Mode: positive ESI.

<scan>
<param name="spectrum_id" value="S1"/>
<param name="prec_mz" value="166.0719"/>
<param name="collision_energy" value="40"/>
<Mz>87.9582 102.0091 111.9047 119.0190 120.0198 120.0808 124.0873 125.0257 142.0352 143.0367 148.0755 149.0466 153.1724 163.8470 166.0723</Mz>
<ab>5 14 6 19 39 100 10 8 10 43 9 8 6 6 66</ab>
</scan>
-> By mass alone: 120.0808 C8H10N+. The spectrum may be mixed. Eluted at 6.6 min.

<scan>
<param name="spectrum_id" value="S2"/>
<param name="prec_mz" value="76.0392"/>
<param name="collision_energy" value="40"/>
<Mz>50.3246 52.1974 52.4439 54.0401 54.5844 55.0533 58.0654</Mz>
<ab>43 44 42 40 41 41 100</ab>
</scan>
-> Ion formula probably C2H6NO2+. Much of the strong signal is not assigned to this ion. Eluted at 7.0 min.

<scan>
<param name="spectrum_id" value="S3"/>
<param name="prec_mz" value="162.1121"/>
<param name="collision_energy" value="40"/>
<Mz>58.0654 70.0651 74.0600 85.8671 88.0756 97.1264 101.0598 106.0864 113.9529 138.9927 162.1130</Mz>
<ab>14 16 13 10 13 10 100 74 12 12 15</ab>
<ann>"C3H8N+" "C4H8N+" "C3H8NO+" "" "C4H10NO+" "" "C5H9O2+" "C4H12NO2+" "" "" "C7H16NO3+ precursor"</ann>
</scan>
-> Ion formula probably C7H16NO3+. Eluted at 6.8 min.

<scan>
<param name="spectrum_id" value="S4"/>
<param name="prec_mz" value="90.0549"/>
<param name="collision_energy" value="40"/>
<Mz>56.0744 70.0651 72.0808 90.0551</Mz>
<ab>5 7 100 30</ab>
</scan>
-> Ion formula probably C3H8NO2+. Much of the strong signal is not assigned to this ion. Eluted at 6.9 min.

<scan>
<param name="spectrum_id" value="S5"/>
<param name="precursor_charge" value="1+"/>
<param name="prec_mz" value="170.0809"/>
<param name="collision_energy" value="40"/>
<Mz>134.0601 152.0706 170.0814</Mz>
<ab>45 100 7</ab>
<ann>"C8H8NO+" "C8H10NO2+" "C8H12NO3+ precursor"</ann>
</scan>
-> [M+H]+ of C8H11NO3; probably pyridoxine, Cc1ncc(CO)c(CO)c1O or a near isomer. Likely class: Pyridines and derivatives. Eluted at 6.9 min.
Ranked candidates for C8H11NO3 [M+H]+: pyridoxine, Cc1ncc(CO)c(CO)c1O, p=0.46 | other, p=0.54

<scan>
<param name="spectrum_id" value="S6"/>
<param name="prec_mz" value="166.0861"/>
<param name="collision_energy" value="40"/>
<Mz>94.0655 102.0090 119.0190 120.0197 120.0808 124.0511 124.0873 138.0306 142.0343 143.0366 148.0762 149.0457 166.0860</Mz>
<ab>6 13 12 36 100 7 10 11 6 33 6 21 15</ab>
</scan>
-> Neutral losses: CH2O2 to 120.0808. By mass alone: 124.0873 C6H10N3+, 124.0511 C5H6N3O+, 120.0808 C8H10N+, 94.0655 C6H8N+. The spectrum may be mixed. Eluted at 6.7 min.

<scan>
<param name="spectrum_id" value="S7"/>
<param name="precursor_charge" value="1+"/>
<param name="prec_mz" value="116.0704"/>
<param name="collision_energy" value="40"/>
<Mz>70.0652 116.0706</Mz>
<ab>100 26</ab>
<ann>"C4H8N+" "C5H10NO2+ precursor"</ann>
</scan>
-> [M+H]+ of C5H9NO2; probably Proline, O=C(O)C1CCCN1 or a near isomer. Likely class: Carboxylic acids and derivatives. Eluted at 7.0 min.
Ranked candidates for C5H9NO2 [M+H]+: Proline, O=C(O)C1CCCN1, p=0.49 | other, p=0.51

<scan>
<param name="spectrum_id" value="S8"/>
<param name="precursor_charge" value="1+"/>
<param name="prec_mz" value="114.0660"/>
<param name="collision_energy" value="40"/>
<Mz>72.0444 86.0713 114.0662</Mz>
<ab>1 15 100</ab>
<ann>"C3H6NO+" "C3H8N3+" "C4H8N3O+ precursor"</ann>
</scan>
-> Tentatively Creatinine, CN1CC(=O)NC1=N or a related isomer (C4H7N3O, [M+H]+). Eluted at 6.7 min.
Ranked candidates for C4H7N3O [M+H]+: Creatinine, CN1CC(=O)NC1=N, p=0.34 | other, p=0.66

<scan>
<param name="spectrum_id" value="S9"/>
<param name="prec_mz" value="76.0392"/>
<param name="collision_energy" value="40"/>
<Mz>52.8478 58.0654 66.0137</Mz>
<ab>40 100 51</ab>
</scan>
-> Ion formula probably C2H6NO2+. This scan alone may not settle the call. Much of the strong signal is not assigned to this ion. Eluted at 7.2 min.

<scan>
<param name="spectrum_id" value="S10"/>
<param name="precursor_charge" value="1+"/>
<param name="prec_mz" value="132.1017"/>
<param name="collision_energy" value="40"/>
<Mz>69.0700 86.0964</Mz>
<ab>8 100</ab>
<ann>"C5H9+" "C5H12N+"</ann>
</scan>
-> Tentatively Isoleucine, CCC(C)C(N)C(=O)O or a related isomer (C6H13NO2, [M+H]+). Likely class: Carboxylic acids and derivatives. Eluted at 6.9 min.
Ranked candidates for C6H13NO2 [M+H]+: Isoleucine, CCC(C)C(N)C(=O)O, p=0.32 | Leucine, CC(C)CC(N)C(=O)O, p=0.09 | Norleucine, CCCCC(N)C(=O)O, p=0.03 | other, p=0.56

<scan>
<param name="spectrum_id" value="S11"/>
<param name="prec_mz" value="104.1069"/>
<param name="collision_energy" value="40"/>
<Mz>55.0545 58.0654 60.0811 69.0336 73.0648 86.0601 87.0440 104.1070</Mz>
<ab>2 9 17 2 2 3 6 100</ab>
<ann>"C4H7+" "C3H8N+" "C3H10N+" "" "C4H9O+" "" "" "C5H14NO+ precursor"</ann>
</scan>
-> [M]+ of C5H14NO; best candidate, uncertain: Choline, C[N+](C)(C)CCO. Likely class: Organonitrogen compounds. Eluted at 7.4 min.
Ranked candidates for C5H14NO [M]+: Choline, C[N+](C)(C)CCO, p=0.59 | other, p=0.41

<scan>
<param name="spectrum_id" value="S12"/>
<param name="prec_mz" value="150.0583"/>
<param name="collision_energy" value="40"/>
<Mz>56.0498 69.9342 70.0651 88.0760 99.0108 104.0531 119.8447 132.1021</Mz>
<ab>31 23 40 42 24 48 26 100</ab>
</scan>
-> The ion is C5H12NO2S+. The spectrum may be mixed. Eluted at 6.9 min.

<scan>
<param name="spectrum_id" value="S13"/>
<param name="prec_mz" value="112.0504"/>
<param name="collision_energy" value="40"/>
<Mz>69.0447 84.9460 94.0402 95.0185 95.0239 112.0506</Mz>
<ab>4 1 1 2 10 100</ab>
<ann>"C3H5N2+" "" "C4H4N3+" "" "C4H3N2O+" "C4H6N3O+ precursor"</ann>
</scan>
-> [M+H]+ of C4H5N3O; best candidate, uncertain: Cytosine, N=c1ccnc(O)[nH]1. Likely class: Diazines. Eluted at 7.1 min.
Ranked candidates for C4H5N3O [M+H]+: Cytosine, N=c1ccnc(O)[nH]1, p=0.51 | 4-methanimidoyl-1,3-dihydroimidazol-2-one, N=Cc1c[nH]c(=O)[nH]1, p=0.08 | Isocytosine, Nc1nc(=O)cc[nH]1, p=0.03 | other, p=0.38

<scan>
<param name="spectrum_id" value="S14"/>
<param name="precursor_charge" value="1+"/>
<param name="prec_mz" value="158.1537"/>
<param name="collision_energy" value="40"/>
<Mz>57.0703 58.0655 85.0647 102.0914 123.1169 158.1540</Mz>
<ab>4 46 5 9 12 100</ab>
<ann>"C4H9+" "C3H8N+" "C5H9O+" "C5H12NO+" "C9H15+" "C9H20NO+ precursor"</ann>
</scan>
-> [M+H]+ of C9H19NO, probably 2,2,6,6-Tetramethyl-4-piperidinol, CC1(C)CC(O)CC(C)(C)N1. Eluted at 6.9 min.
Ranked candidates for C9H19NO [M+H]+: 2,2,6,6-Tetramethyl-4-piperidinol, CC1(C)CC(O)CC(C)(C)N1, p=0.77 | other, p=0.23

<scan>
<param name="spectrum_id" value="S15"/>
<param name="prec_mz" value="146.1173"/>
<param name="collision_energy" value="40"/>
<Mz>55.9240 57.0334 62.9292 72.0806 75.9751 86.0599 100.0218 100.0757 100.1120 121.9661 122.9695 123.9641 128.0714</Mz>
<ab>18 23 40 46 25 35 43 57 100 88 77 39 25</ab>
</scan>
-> The ion is C7H16NO2+. The spectrum may be mixed. Eluted at 7.2 min.

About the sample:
Source: Mus musculus
MS platform: Thermo Q Exactive Plus Orbitrap
Sample: material: bone marrow-derived macrophages; genotype: ApoE knockout; treatment: untreated; chromatography: HILIC; XBridge Amide (100 x 4.6mm, 3.5um)
Dataset: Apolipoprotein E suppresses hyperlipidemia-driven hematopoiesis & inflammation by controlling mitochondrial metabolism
